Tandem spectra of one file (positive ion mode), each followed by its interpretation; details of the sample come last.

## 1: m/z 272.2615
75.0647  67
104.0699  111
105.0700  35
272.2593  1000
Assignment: C16H34NO2+; most likely C16H33NO2 as [M+H]+. No structure assigned. Class: Carboxylic acids and derivatives. Estimated probability 0.77. RT 167 s.
Chance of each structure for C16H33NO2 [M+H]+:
  2-(Dodecyldimethylammonio)acetate, CCCCCCCCCCCC[N+](C)(C)CC(=O)[O-]: 0.33
  other: 0.67
Fragment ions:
  104.0699 C4H10NO2+ (C12H24 lost)
  105.0700 C8H9+ (C8H25NO2 lost)
  272.2593 C16H34NO2+ precursor

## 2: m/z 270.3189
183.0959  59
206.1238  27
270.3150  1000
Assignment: Ion formula probably C18H40N+. This scan alone may not settle the call. RT 169 s.

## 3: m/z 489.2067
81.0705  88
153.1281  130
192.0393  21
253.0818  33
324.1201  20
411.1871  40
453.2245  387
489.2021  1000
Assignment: Ion formula probably C25H35ClNaO6+. Another ion of the same compound would help confirm this. Estimated probability 0.68. RT 169 s.
Fragment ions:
  81.0705 C6H9+
  153.1281 C10H17O+
  453.2245 C25H34NaO6+ (HCl lost)
  489.2021 C25H35ClNaO6+ precursor

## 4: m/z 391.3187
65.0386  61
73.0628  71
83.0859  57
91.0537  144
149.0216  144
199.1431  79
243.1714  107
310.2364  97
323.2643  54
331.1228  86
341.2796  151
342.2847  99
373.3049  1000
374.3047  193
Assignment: Precursor loses H2O to 373.3049. By mass alone: 91.0537 C7H7+, 83.0859 C6H11+, 65.0386 C5H5+. Formula candidates: C20H43N2O5+ (score 0.43, explains 55%). RT 175 s.

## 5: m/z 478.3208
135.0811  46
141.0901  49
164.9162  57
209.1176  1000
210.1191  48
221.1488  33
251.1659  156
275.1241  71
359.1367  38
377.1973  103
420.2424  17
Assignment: [M+NH4]+ of C27H40O6; best candidate, uncertain: CC(C)OCC(O)COc1ccc(C(C)(C)c2ccc(OCC(O)COC(C)C)cc2)cc1. Class: Benzene and substituted derivatives. This scan alone may not settle the call. Estimated probability 0.54. RT 177 s.
Chance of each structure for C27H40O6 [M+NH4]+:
  CC(C)OCC(O)COc1ccc(C(C)(C)c2ccc(OCC(O)COC(C)C)cc2)cc1: 0.54
  other: 0.46
Fragment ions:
  135.0811 C9H11O+
  141.0901 C8H13O2+
  209.1176 C12H17O3+
  251.1659 C18H21N+•
  377.1973 C21H29O6+ (C6H15N lost)

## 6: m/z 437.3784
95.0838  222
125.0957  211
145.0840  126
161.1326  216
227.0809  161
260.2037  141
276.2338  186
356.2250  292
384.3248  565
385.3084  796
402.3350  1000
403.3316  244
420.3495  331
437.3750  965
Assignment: Ion formula probably C26H49N2O3+. Estimated probability 0.55. RT 178 s.
Fragment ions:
  125.0957 C8H13O+
  161.1326 C12H17+
  384.3248 C26H42NO+ (2 H2O + NH3 lost)
  402.3350 C26H44NO2+ (H2O + NH3 lost)
  403.3316 C25H43N2O2+ (CH6O lost)
  420.3495 C26H46NO3+ (NH3 lost)
  437.3750 C26H49N2O3+ precursor

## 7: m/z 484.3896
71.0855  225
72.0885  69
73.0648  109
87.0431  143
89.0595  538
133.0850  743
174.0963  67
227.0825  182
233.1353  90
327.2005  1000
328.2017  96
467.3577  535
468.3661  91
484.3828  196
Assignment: Tentatively CCCCCCCCCCOCCOCCOCCOCCOCCOCCOCCO or a related isomer (C24H50O8, [M+NH4]+). Class: Organooxygen compounds. Estimated probability 0.51. RT 181 s.
Chance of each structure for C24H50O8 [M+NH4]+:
  CCCCCCCCCCOCCOCCOCCOCCOCCOCCOCCO: 0.28
  CCCCCC(CCC)COCCOCCOCCOCCOCCOCCOCCO: 0.06
  CC(C)CCCCCCCOCCOCCOCCOCCOCCOCCOCCO: 0.03
  other: 0.63
Fragment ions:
  71.0855 C5H11+
  73.0648 C4H9O+
  87.0431 C4H7O2+
  89.0595 C4H9O2+
  133.0850 C6H13O3+
  327.2005 C14H31O8+ (C10H23N lost)
  467.3577 C24H51O8+ (NH3 lost)
  484.3828 C24H54NO8+ precursor

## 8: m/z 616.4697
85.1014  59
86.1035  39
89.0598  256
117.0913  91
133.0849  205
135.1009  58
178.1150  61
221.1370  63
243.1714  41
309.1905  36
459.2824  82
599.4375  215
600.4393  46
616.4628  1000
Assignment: Tentatively CCCCCCCCCCOCCOCCOCCOCCOCCOCCOCCOCCOCCOCCO or a related isomer (C30H62O11, [M+NH4]+). Class: Organooxygen compounds. Estimated probability 0.52. RT 182 s.
Chance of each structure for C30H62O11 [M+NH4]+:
  CCCCCCCCCCOCCOCCOCCOCCOCCOCCOCCOCCOCCOCCO: 0.31
  other: 0.69
Fragment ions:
  85.1014 C6H13+
  89.0598 C4H9O2+
  117.0913 C6H13O2+
  133.0849 C6H13O3+
  135.1009 C6H15O3+
  221.1370 C10H21O5+
  309.1905 C14H29O7+
  459.2824 C20H43O11+ (C10H23N lost)
  599.4375 C30H63O11+ (NH3 lost)
  616.4628 C30H66NO11+ precursor

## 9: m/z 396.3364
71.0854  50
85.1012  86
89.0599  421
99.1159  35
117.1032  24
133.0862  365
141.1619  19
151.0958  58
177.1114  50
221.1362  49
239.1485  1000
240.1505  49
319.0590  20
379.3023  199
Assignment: Tentatively 2-[2-[2-[2-(2-decoxyethoxy)ethoxy]ethoxy]ethoxy]ethanol, CCCCCCCCCCOCCOCCOCCOCCOCCO or a related isomer (C20H42O6, [M+NH4]+). Class: Organooxygen compounds. Estimated probability 0.53. RT 183 s.
Chance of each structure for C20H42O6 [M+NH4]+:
  2-[2-[2-[2-(2-decoxyethoxy)ethoxy]ethoxy]ethoxy]ethanol, CCCCCCCCCCOCCOCCOCCOCCOCCO: 0.34
  CCCCC(C)CCCCOCCOCCOCCOCCOCCO: 0.06
  CCCCCC(CCC)COCCOCCOCCOCCOCCO: 0.04
  other: 0.56
Fragment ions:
  71.0854 C5H11+
  85.1012 C6H13+
  89.0599 C4H9O2+
  133.0862 C6H13O3+
  151.0958 C6H15O4+
  177.1114 C8H17O4+
  239.1485 C10H23O6+ (C10H23N lost)

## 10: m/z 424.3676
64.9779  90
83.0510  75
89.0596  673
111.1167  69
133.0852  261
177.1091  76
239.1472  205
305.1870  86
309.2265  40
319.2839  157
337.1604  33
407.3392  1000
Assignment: The ion is C22H50NO6+. Class: Organooxygen compounds. Estimated probability 1.00. RT 185 s.
Fragment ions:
  111.1167 C8H15+
  239.1472 C10H23O6+ (C12H27N lost)
  319.2839 C18H39O4+ (C4H11NO2 lost)

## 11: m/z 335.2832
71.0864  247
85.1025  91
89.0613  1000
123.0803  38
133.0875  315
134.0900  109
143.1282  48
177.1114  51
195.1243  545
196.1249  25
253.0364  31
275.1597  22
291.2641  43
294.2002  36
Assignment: The ion is C18H39O5+. This scan alone may not settle the call. Much of the strong signal is not assigned to this ion. RT 187 s.

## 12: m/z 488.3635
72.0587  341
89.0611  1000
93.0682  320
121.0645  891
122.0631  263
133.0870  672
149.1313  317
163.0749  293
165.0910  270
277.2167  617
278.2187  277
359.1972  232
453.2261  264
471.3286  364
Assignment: The ion is C26H50NO7+. This scan alone may not settle the call. RT 190 s.

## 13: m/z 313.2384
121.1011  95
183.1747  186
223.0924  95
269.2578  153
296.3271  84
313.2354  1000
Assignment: Ion formula probably C16H34NaO4+. Another ion of the same compound would help confirm this. RT 191 s.

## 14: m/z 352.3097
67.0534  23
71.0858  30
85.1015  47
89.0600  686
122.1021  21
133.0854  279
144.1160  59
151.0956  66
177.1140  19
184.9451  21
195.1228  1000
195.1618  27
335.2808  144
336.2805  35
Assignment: Ion formula probably C18H42NO5+. Another ion of the same compound would help confirm this. Estimated probability 0.61. RT 191 s.
Fragment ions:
  85.1015 C6H13+
  151.0956 C6H15O4+
  195.1228 C8H19O5+ (C10H23N lost)
  335.2808 C18H39O5+ (NH3 lost)

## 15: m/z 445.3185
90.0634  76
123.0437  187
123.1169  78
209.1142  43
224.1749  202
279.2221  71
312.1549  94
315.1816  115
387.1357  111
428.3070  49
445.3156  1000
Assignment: The ion is C22H46NaO7+. Another ion of the same compound would help confirm this. RT 192 s.

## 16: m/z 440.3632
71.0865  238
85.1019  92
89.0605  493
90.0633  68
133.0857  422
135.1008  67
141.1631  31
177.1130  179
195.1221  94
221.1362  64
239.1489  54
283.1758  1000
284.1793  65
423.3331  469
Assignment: Tentatively CCCCCCCCCCOCCOCCOCCOCCOCCOCCO or a related isomer (C22H46O7, [M+NH4]+). Class: Organooxygen compounds. Estimated probability 0.51. RT 192 s.
Chance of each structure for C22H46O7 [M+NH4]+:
  CCCCCCCCCCOCCOCCOCCOCCOCCOCCO: 0.42
  CCCCCCCCC(C)OCCOCCOCCOCCOCCOCCO (in silico): 0.05
  CCCCCC(CCC)COCCOCCOCCOCCOCCOCCO: 0.05
  other: 0.48
Fragment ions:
  71.0865 C5H11+
  85.1019 C6H13+
  89.0605 C4H9O2+
  133.0857 C6H13O3+
  135.1008 C6H15O3+
  177.1130 C8H17O4+
  195.1221 C8H19O5+
  239.1489 C10H23O6+
  283.1758 C12H27O7+ (C10H23N lost)
  423.3331 C22H47O7+ (NH3 lost)

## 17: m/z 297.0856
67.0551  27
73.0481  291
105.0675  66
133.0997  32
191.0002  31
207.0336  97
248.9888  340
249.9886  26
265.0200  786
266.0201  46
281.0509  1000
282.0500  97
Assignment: Reads as siloxane background ion. Estimated probability 0.95. RT 194 s.

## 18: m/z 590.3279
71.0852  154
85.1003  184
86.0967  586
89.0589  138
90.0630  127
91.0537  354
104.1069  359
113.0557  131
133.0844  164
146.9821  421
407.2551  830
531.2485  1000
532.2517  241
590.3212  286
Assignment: A weak lead: LPC 22:6, C30H50NO7P, [M+Na]+. Estimated probability 0.62. RT 198 s.
Fragment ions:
  71.0852 C5H11+
  85.1003 C6H13+
  86.0967 C5H12N+
  91.0537 C7H7+
  104.1069 C5H14NO+
  146.9821 C2H5NaO4P+
  531.2485 C27H41NaO7P+ (C3H9N lost)
  590.3212 C30H50NNaO7P+ precursor

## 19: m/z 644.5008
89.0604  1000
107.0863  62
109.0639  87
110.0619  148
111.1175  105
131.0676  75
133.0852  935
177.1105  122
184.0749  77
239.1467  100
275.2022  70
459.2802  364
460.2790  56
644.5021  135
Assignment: C32H70NO11+; most likely C32H66O11 as [M+NH4]+. No structure assigned. Class: Organooxygen compounds. Estimated probability 0.87. RT 200 s.
Chance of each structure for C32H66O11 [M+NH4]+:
  CCCCCCCCCCCCOCCOCCOCCOCCOCCOCCOCCOCCOCCOCCO: 0.24
  CC(C)CC(C)CC(CC(C)C)OCCOCCOCCOCCOCCOCCOCCOCCOCCOCCO: 0.06
  CCCCCCCCCCC(C)OCCOCCOCCOCCOCCOCCOCCOCCOCCOCCO (in silico): 0.04
  other: 0.66
Fragment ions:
  89.0604 C4H9O2+
  107.0863 C8H11+
  109.0639 C7H9O+
  111.1175 C8H15+
  133.0852 C6H13O3+
  184.0749 C12H10NO+
  459.2802 C20H43O11+ (C12H27N lost)

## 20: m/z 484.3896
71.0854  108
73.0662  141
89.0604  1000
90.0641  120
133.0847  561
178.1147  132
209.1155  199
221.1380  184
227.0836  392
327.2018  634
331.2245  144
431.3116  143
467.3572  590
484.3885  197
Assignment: Tentatively CCCCCCCCCCOCCOCCOCCOCCOCCOCCOCCO or a related isomer (C24H50O8, [M+NH4]+). Class: Organooxygen compounds. Estimated probability 0.51. RT 202 s.
Chance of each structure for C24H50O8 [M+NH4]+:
  CCCCCCCCCCOCCOCCOCCOCCOCCOCCOCCO: 0.28
  CCCCCC(CCC)COCCOCCOCCOCCOCCOCCOCCO: 0.06
  CC(C)CCCCCCCOCCOCCOCCOCCOCCOCCOCCO: 0.03
  other: 0.63
Fragment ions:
  71.0854 C5H11+
  89.0604 C4H9O2+
  133.0847 C6H13O3+
  221.1380 C10H21O5+
  327.2018 C14H31O8+ (C10H23N lost)
  467.3572 C24H51O8+ (NH3 lost)
  484.3885 C24H54NO8+ precursor

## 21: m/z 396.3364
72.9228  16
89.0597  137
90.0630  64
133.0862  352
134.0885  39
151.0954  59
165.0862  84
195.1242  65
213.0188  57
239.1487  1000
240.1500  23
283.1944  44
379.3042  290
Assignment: Tentatively 2-[2-[2-[2-(2-decoxyethoxy)ethoxy]ethoxy]ethoxy]ethanol, CCCCCCCCCCOCCOCCOCCOCCOCCO or a related isomer (C20H42O6, [M+NH4]+). Class: Organooxygen compounds. Estimated probability 0.52. RT 203 s.
Chance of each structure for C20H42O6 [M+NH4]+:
  2-[2-[2-[2-(2-decoxyethoxy)ethoxy]ethoxy]ethoxy]ethanol, CCCCCCCCCCOCCOCCOCCOCCOCCO: 0.33
  CCCCC(C)CCCCOCCOCCOCCOCCOCCO: 0.06
  CCCCCC(CCC)COCCOCCOCCOCCOCCO: 0.04
  other: 0.57
Fragment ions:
  89.0597 C4H9O2+
  133.0862 C6H13O3+
  151.0954 C6H15O4+
  239.1487 C10H23O6+ (C10H23N lost)
  379.3042 C20H43O6+ (NH3 lost)

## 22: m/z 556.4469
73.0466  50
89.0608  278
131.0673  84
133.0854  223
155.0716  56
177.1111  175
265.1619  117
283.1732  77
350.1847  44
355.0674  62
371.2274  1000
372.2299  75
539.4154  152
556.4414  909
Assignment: [M+NH4]+ of C28H58O9; probably Octaethylene glycol monododecyl ether, CCCCCCCCCCCCOCCOCCOCCOCCOCCOCCOCCOCCO or a near isomer. Class: Organooxygen compounds. This scan alone may not settle the call. Estimated probability 0.70. RT 203 s.
Chance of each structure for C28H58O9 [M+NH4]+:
  Octaethylene glycol monododecyl ether, CCCCCCCCCCCCOCCOCCOCCOCCOCCOCCOCCOCCO: 0.70
  other: 0.30
Fragment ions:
  133.0854 C6H13O3+
  177.1111 C8H17O4+
  283.1732 C12H27O7+
  371.2274 C16H35O9+ (C12H27N lost)
  539.4154 C28H59O9+ (NH3 lost)
  556.4414 C28H62NO9+ precursor

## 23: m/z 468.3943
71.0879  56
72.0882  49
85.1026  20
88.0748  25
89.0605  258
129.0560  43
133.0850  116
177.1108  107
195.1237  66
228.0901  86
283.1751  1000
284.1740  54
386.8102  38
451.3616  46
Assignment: Tentatively Hexaethylene glycol monododecyl ether, CCCCCCCCCCCCOCCOCCOCCOCCOCCOCCO or a related isomer (C24H50O7, [M+NH4]+). Class: Organooxygen compounds. Estimated probability 0.50. RT 206 s.
Chance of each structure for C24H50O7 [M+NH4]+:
  Hexaethylene glycol monododecyl ether, CCCCCCCCCCCCOCCOCCOCCOCCOCCOCCO: 0.26
  CCCCCCCCCCC(C)OCCOCCOCCOCCOCCOCCO (in silico): 0.04
  CCCCCCCC(CCCC)OCCOCCOCCOCCOCCOCCO: 0.03
  other: 0.67
Fragment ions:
  195.1237 C8H19O5+
  283.1751 C12H27O7+ (C12H27N lost)
  451.3616 C24H51O7+ (NH3 lost)

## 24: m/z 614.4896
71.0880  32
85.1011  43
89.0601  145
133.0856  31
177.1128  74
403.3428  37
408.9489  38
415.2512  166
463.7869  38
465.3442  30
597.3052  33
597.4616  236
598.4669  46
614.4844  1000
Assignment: Ion formula probably C31H68NO10+. This scan alone may not settle the call. RT 207 s.

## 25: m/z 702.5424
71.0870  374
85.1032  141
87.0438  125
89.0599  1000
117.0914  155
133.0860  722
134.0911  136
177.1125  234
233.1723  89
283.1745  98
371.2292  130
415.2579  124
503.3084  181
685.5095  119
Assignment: Ion formula probably C35H76NO12+. Estimated probability 0.58. RT 208 s.
Chance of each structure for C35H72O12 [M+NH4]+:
  CCCCCCCCCCCCCOCCOCCOCCOCCOCCOCCOCCOCCOCCOCCOCCO: 0.41
  other: 0.59
Fragment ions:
  87.0438 C4H7O2+
  89.0599 C4H9O2+
  117.0914 C6H13O2+
  133.0860 C6H13O3+
  177.1125 C8H17O4+
  283.1745 C12H27O7+
  503.3084 C22H47O12+ (C13H29N lost)
  685.5095 C35H73O12+ (NH3 lost)

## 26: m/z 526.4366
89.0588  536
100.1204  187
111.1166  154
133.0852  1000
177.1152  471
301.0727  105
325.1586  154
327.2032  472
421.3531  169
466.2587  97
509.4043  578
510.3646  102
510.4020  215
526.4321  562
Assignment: The ion is C27H60NO8+. This scan alone may not settle the call. Estimated probability 0.95. RT 208 s.
Fragment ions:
  111.1166 C8H15+
  177.1152 C11H15NO+•
  327.2032 C14H31O8+ (C13H29N lost)
  421.3531 C23H49O6+ (C4H11NO2 lost)
  509.4043 C27H57O8+ (NH3 lost)
  510.4020 C26H56NO8+ (CH4 lost)
  526.4321 C27H60NO8+ precursor

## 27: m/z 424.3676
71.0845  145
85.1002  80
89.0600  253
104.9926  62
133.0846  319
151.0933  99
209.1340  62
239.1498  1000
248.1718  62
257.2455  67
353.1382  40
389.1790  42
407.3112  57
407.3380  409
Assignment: [M+NH4]+ of C22H46O6; probably Laureth-5, CCCCCCCCCCCCOCCOCCOCCOCCOCCO or a near isomer. Class: Organooxygen compounds. Estimated probability 0.76. RT 209 s.
Chance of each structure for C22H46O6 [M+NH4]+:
  Laureth-5, CCCCCCCCCCCCOCCOCCOCCOCCOCCO: 0.76
  CCCCCCCCCCC(C)OCCOCCOCCOCCOCCO: 0.04
  other: 0.20
Fragment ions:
  71.0845 C5H11+
  85.1002 C6H13+
  239.1498 C10H23O6+ (C12H27N lost)
  407.3380 C22H47O6+ (NH3 lost)

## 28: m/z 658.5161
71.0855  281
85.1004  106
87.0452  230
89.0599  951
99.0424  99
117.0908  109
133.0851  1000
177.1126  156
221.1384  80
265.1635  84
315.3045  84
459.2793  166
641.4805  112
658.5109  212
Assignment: C33H72NO11+; most likely C33H68O11 as [M+NH4]+. No structure assigned. Class: Organooxygen compounds. Estimated probability 0.74. RT 209 s.
Chance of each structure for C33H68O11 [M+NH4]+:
  C13-Alcohol-10-ethoxylate, CCCCCCCCCCCCCOCCOCCOCCOCCOCCOCCOCCOCCOCCOCCO: 0.11
  CCCCCCCCCCCC(C)OCCOCCOCCOCCOCCOCCOCCOCCOCCOCCO: 0.11
  CC(C)CCCCCCCCCCOCCOCCOCCOCCOCCOCCOCCOCCOCCOCCO: 0.05
  other: 0.73
Fragment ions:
  71.0855 C5H11+
  85.1004 C6H13+
  89.0599 C4H9O2+
  117.0908 C6H13O2+
  133.0851 C6H13O3+
  177.1126 C8H17O4+
  221.1384 C10H21O5+
  265.1635 C12H25O6+
  315.3045 C23H39+
  459.2793 C20H43O11+ (C13H29N lost)
  641.4805 C33H69O11+ (NH3 lost)
  658.5109 C33H72NO11+ precursor

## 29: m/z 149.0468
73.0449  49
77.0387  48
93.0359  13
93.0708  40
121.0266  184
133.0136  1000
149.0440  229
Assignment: Formula candidates: C6H5N4O+ (score 0.88, explains 76%); C6H13S2+ (score 0.12, explains 56%). Top candidate: [M+H]+ of C6H4N4O. RT 214 s.

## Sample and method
Acquired on: 6560 Q-TOF LC/MS
Study design: Untargeted LC-HRMS lipidomics platform applied to zebrafish liver tissue.
This injection: run type: pooled QC
Project: Lipidomics of zebrafish liver tissues
Keywords: lipidomics
MassIVE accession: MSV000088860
